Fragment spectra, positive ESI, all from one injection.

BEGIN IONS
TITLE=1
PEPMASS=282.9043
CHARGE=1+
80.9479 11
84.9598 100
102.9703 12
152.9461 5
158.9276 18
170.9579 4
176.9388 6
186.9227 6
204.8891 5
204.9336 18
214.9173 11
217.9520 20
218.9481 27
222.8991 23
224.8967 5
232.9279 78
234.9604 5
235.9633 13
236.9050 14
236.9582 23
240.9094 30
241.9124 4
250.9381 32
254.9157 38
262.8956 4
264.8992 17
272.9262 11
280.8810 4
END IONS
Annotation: Reads as inorganic or metal-containing ion. (p = 0.80). RT = 0.3 min

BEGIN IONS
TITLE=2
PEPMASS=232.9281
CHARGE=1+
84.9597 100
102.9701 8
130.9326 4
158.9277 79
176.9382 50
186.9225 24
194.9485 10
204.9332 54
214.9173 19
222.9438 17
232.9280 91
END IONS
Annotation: Reads as inorganic or metal-containing ion. (p = 0.80). RT = 0.3 min

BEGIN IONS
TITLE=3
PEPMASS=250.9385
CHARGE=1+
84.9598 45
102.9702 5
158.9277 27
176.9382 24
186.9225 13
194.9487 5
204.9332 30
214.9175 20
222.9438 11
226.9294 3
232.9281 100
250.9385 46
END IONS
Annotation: Reads as inorganic or metal-containing ion. (p = 0.80). RT = 0.3 min

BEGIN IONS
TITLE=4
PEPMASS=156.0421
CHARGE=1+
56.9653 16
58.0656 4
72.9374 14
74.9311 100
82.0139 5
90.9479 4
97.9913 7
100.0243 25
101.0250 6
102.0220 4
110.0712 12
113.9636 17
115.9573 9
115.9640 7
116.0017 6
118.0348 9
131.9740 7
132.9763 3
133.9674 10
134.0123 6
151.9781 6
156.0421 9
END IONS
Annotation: Reads as inorganic or metal-containing ion. A better scan would help confirm this. (p = 0.78). RT = 0.3 min

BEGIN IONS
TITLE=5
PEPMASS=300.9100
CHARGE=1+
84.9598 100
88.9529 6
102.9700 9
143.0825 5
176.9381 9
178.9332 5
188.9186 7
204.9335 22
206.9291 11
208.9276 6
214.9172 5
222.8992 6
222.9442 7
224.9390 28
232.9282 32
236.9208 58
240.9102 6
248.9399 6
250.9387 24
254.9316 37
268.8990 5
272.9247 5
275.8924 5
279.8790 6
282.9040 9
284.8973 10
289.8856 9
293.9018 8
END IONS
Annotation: Reads as inorganic or metal-containing ion. (p = 0.80). RT = 0.3 min

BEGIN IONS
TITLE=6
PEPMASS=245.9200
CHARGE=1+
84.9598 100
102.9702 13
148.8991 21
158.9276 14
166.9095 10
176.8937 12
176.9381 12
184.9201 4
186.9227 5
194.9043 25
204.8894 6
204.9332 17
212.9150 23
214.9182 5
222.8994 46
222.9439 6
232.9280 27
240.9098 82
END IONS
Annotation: Reads as inorganic or metal-containing ion. (p = 0.80). RT = 0.3 min

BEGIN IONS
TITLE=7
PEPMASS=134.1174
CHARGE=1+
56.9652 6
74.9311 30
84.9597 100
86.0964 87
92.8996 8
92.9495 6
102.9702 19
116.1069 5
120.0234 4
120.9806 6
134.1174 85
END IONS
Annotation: Fragments: 116.1069 C6H14NO+, 86.0964 C5H12N+. Composition C6H16NO2+; not identified further. RT = 0.3 min

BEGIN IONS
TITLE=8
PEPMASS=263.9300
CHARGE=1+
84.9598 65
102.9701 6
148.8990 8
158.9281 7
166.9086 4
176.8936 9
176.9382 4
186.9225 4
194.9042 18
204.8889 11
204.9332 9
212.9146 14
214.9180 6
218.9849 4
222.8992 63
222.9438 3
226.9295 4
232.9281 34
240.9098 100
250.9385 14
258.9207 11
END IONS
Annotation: Reads as inorganic or metal-containing ion. (p = 0.80). RT = 0.3 min

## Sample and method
MS platform: Q Exactive
Run details: run type: blank
Study: ONR Primary - Rat - fecal
